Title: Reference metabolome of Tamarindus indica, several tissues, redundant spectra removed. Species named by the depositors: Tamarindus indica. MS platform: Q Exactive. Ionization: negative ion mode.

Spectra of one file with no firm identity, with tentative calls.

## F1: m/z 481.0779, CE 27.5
[191.0350,100] "C10H7O4-",[109.0295,34] "C6H5O2-",
[345.0615,33] "C17H13O8-",[327.0509,28] "C17H11O7-",
[153.0194,24] "C7H5O4-",[217.0141,21],
[189.0195,14],[147.0453,14] "C9H7O2-",
[235.0248,12] "C11H7O6-",[61.9883,11],
[149.0245,8] "C8H5O3-",[59.0138,7] "C2H3O2-",
[71.0139,6] "C3H3O2-",[289.1194,5]
ID: Tentative composition C24H17O11-. Estimated probability 0.71.

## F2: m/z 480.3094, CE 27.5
[255.2329,100] "C16H31O2-",[480.3094,23] "C23H47NO7P- precursor",
[78.9591,19] "O3P-",[224.0693,8] "C7H15NO5P-",
[256.2363,7],[168.0430,3],
[152.9959,3],[242.0801,2]
ID: Ion C23H47NO7P-, likely [M-H]- of C23H48NO7P; structure open. Class: Glycerophospholipids. Estimated probability 0.99.
Structure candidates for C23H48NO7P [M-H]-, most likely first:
  CCCCCCCCCCCCCCCC(=O)OCC(O)COP(=O)(O)OCCN(C)C 0.30
  other 0.70

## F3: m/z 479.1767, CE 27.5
[88.9881,100] "C2HO4-",[60.9930,11] "CHO3-",
[71.0137,10] "C3H3O2-",[59.0137,9] "C2H3O2-",
[317.0257,7],[227.1278,6],
[61.9883,6],[101.0241,5] "C4H5O3-",
[183.1390,5] "C11H19O2-",[85.0292,5] "C4H5O2-",
[148.9099,5],[113.0242,4],
[72.9933,3],[277.8378,3]
ID: Tentative composition C20H31O13-. Estimated probability 0.80.

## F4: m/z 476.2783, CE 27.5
[78.9591,100] "O3P-",[476.2782,63] "C23H43NO7P- precursor",
[171.0065,20] "C3H8O6P-",[152.9960,17] "C3H6O5P-",
[96.9697,9] "H2O4P-"
ID: [M-H]- of C23H44NO7P; probably GP-NAE 18:2, CCCCCC=CCC=CCCCCCCCC(=O)NCCOP(=O)(O)OCC(O)CO or a near isomer. Class: Glycerophospholipids. Estimated probability 0.78.
Structure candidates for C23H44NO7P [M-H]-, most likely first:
  GP-NAE 18:2, CCCCCC=CCC=CCCCCCCCC(=O)NCCOP(=O)(O)OCC(O)CO 0.78
  other 0.22

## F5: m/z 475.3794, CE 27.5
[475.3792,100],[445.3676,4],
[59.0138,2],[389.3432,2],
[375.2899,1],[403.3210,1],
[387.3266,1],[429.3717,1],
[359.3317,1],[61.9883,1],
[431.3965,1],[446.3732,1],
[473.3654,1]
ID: Ion formula C30H51O4-; adduct and structure open.

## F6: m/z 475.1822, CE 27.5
[343.2487,100],[227.1288,60] "C12H19O4-",
[183.1390,49] "C11H19O2-",[195.1390,37] "C12H19O2-",
[59.0138,26] "C2H3O2-",[165.1285,19] "C11H17O-",
[313.2388,11],[71.0138,9] "C3H3O2-",
[344.2512,8],[87.0088,7] "C3H3O3-",
[101.0245,6] "C4H5O3-",[213.1492,6] "C12H21O3-",
[73.0295,5] "C3H5O2-",[177.1280,4] "C12H17O-"
ID: Ion C21H31O12-, likely [M-H]- of C21H32O12; structure open. Estimated probability 0.91.

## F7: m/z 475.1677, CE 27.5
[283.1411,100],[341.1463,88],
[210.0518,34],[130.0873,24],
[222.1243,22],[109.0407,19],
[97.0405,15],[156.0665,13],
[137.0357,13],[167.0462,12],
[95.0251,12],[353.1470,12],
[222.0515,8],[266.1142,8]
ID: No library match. No confident formula. By mass alone: 167.0462 C7H7N2O3-, 156.0665 C7H10NO3-, 130.0873 C6H12NO2-, 109.0407 C5H5N2O-, 97.0405 C4H5N2O-, 95.0251 C4H3N2O-.

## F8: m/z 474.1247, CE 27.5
[166.0509,100] "C8H8NO3-",[210.0407,82] "C9H8NO5-",
[148.0405,50] "C8H6NO2-",[179.0348,23] "C9H7O4-",
[135.0452,21] "C8H7O2-",[104.0506,20] "C7H6N-",
[474.1241,18] "C19H24NO13- precursor",[61.9883,11],
[255.1028,9] "C16H15O3-",[192.0301,8] "C9H6NO4-",
[180.0379,7],[263.0782,6] "C10H15O8-",
[71.0139,6] "C3H3O2-",[136.0484,6]
ID: Tentative composition C19H24NO13-. Estimated probability 0.78.

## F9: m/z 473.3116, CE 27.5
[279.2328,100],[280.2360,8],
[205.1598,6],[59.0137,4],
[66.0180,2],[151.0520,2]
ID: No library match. Ranked ion formulas (unconfirmed): C25H45O8- 0.79. Under C25H45O8-: main product ions: 279.2328 C18H31O2-, 205.1598 C14H21O-, 59.0137 C2H3O2-.

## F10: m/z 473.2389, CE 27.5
[341.2329,100] "C19H33O5-",[293.2122,15] "C18H29O3-",
[59.0138,12] "C2H3O2-",[342.2360,9],
[87.0088,5] "C3H3O3-",[227.1654,4],
[61.9883,2],[188.0349,2],
[281.2125,2],[318.1348,2],
[305.2111,2]
ID: Tentative composition C23H37O10-. Estimated probability 0.61.

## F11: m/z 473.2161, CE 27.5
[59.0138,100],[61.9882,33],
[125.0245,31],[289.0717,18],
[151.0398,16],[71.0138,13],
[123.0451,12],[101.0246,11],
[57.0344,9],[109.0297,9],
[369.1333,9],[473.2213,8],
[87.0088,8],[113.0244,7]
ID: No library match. No confident formula. By mass alone: 125.0245 C6H5O3-, 123.0451 C7H7O2-, 113.0244 C5H5O3-, 109.0297 C6H5O2-, 101.0246 C4H5O3-, 87.0088 C3H3O3-, 71.0138 C3H3O2-, 59.0138 C2H3O2-, 57.0344 C3H5O-.

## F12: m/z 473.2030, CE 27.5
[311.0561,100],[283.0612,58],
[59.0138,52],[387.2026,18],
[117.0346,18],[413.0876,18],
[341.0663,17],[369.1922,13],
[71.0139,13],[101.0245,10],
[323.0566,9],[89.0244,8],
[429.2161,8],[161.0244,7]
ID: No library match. No confident formula. Losses from the precursor: C3H2O3 to 387.2026. By mass alone: 101.0245 C4H5O3-, 89.0244 C3H5O3-, 71.0139 C3H3O2-, 59.0138 C2H3O2-.

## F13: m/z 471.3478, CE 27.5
[373.2747,100] "C24H37O3- loss of C6H10O",[471.3481,38] "C30H47O4- precursor",
[374.2782,11],[417.2655,5]
ID: Ion C30H47O4-, likely [M-H]- of C30H48O4; structure open. Estimated probability 0.89.
Structure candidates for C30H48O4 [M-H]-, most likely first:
  Lucidumol A, CC(CCC(O)C(C)(C)O)C1CCC2(C)C3=C(CCC12C)C1(C)CCC(=O)C(C)(C)C1CC3=O 0.14
  other 0.86

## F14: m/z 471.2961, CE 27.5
[277.2172,100] "C18H29O2-",[278.2204,9],
[59.0138,3],[409.3507,3],
[393.3172,3],[71.0137,3]
ID: Ion C25H43O8-, likely [M-H]- of C25H44O8; structure open. Estimated probability 0.71.

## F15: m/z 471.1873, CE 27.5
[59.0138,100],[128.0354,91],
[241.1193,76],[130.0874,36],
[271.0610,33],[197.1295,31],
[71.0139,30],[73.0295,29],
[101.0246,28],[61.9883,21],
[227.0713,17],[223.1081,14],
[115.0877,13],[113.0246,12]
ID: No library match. No confident formula. By mass alone: 130.0874 C6H12NO2-, 128.0354 C5H6NO3-, 115.0877 C5H11N2O-, 113.0246 C5H5O3-, 101.0246 C4H5O3-, 73.0295 C3H5O2-, 71.0139 C3H3O2-, 59.0138 C2H3O2-.
